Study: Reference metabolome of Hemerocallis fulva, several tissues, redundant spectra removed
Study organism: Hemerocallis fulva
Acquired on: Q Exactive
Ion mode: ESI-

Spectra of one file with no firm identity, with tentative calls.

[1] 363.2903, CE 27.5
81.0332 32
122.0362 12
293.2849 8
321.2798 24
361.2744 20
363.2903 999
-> C23H39O3-; most likely C23H40O3 as [M-H]-. No structure assigned.

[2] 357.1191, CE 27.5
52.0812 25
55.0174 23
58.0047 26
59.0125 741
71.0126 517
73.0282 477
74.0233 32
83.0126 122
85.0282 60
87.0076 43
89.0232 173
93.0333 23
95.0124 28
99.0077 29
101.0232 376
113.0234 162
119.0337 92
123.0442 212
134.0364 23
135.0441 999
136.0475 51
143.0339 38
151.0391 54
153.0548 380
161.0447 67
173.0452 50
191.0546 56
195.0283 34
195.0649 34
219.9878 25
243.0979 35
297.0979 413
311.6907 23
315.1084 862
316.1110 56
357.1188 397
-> Neutral losses: C2H2O to 315.1084, C2H4O2 to 297.0979.

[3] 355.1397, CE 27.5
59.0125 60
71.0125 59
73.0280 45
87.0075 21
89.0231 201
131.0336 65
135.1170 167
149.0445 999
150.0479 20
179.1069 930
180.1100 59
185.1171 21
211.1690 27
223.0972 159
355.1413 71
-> Neutral losses: C5H8O4 to 223.0972, C6H8O6 to 179.1069.

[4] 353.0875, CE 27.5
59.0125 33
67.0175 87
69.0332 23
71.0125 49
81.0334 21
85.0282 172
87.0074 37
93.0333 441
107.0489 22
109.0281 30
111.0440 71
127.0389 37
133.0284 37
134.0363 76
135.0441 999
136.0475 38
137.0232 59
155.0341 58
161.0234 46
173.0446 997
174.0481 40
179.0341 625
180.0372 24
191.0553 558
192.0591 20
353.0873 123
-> Ion formula probably C16H17O9-. The call may need more than this one scan.

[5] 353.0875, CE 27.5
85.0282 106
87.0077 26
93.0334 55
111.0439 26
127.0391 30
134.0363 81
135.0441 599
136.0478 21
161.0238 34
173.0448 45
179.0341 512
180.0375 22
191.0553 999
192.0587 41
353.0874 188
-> Tentatively Chlorogenic Acid, O=C(C=Cc1ccc(O)c(O)c1)OC1CC(O)(C(=O)O)CC(O)C1O (C16H18O9, [M-H]-). The call may need more than this one scan. (p = 0.53).
Peak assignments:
m/z 353.0874 precursor
m/z 191.0553 C7H11O6-
m/z 179.0341 C9H7O4-
m/z 173.0448 C7H9O5-
Ranked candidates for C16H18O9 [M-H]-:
Chlorogenic Acid, O=C(C=Cc1ccc(O)c(O)c1)OC1CC(O)(C(=O)O)CC(O)C1O, p=53%
something else, p=47%

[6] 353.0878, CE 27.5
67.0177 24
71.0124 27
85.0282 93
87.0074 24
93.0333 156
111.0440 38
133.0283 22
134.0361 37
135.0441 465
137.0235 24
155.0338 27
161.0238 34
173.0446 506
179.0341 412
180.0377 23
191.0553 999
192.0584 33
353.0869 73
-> Ion formula probably C16H17O9-. The call may need more than this one scan.

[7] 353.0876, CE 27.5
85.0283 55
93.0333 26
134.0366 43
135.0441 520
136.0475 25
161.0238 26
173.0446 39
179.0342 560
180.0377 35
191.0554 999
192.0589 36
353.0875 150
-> Tentatively Chlorogenic Acid, O=C(C=Cc1ccc(O)c(O)c1)OC1CC(O)(C(=O)O)CC(O)C1O (C16H18O9, [M-H]-). The call may need more than this one scan. (p = 0.53).
Peak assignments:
m/z 353.0875 precursor
m/z 191.0554 C7H11O6-
m/z 179.0342 C9H7O4-
Ranked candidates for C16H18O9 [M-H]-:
Chlorogenic Acid, O=C(C=Cc1ccc(O)c(O)c1)OC1CC(O)(C(=O)O)CC(O)C1O, p=53%
something else, p=47%

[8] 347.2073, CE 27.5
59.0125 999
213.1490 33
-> C17H31O7-; most likely C17H32O7 as [M-H]-. No structure assigned.

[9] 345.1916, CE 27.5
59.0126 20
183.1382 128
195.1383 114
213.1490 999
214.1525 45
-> C17H29O7-; most likely C17H30O7 as [M-H]-. No structure assigned. (p = 0.79).
Peak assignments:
m/z 213.1490 C12H21O3-
m/z 195.1383 C12H19O2-
m/z 183.1382 C11H19O2-

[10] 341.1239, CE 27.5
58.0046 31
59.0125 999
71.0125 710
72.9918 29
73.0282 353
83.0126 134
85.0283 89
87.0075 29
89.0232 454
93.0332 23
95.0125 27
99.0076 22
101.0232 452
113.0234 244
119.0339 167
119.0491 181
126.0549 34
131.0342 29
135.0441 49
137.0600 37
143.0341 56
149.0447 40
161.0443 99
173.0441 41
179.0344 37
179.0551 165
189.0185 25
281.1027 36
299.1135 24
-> Ion formula probably C16H21O8-. The call may need more than this one scan.

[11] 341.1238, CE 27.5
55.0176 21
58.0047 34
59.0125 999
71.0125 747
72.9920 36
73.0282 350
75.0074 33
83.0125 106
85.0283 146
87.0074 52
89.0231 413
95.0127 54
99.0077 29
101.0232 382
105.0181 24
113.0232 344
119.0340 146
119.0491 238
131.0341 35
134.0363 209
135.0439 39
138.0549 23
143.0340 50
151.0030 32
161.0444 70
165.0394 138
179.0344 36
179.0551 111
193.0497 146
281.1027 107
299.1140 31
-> Ion formula probably C16H21O8-. The call may need more than this one scan.

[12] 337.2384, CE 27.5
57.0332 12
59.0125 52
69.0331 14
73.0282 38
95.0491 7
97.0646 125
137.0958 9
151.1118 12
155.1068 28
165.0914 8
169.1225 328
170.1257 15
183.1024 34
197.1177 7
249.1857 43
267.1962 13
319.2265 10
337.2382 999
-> C20H33O4-; most likely C20H34O4 as [M-H]-. No structure assigned.

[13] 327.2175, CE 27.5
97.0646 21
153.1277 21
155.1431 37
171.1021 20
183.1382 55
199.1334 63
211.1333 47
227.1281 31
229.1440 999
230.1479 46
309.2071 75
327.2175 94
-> C18H31O5-; most likely C18H32O5 as [M-H]-. No structure assigned. Class: Fatty Acyls. (p = 0.99).
Peak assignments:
m/z 327.2175 precursor
m/z 309.2071 C18H29O4- (loss of H2O)
m/z 229.1440 C12H21O4- (loss of C6H10O)
m/z 211.1333 C12H19O3-
m/z 199.1334 C11H19O3-

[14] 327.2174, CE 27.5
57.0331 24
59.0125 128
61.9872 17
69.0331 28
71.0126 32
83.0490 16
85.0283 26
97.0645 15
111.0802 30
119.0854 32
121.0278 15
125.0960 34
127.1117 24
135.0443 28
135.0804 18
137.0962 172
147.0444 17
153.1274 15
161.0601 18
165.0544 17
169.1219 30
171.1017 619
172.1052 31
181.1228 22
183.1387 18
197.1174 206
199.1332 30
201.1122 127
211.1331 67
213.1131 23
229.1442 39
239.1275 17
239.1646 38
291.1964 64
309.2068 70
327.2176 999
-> Neutral losses: H2O to 309.2068, 2 H2O to 291.1964.

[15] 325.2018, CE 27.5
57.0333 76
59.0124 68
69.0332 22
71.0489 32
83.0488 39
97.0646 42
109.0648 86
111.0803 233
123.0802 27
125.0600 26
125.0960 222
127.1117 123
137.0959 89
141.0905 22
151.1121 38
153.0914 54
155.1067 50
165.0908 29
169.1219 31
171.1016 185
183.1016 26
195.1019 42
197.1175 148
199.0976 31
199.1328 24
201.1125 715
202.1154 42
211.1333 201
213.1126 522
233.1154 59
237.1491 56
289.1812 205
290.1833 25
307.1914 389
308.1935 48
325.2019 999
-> Neutral losses: H2O to 307.1914, 2 H2O to 289.1812.

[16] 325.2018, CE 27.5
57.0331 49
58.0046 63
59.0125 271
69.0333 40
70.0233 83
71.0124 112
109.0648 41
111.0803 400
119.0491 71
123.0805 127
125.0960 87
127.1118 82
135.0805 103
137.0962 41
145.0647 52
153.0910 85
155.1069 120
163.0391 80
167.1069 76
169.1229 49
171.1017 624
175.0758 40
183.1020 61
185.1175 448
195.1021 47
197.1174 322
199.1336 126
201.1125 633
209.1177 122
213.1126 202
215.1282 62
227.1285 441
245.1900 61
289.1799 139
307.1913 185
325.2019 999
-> Neutral losses: H2O to 307.1913, 2 H2O to 289.1799.
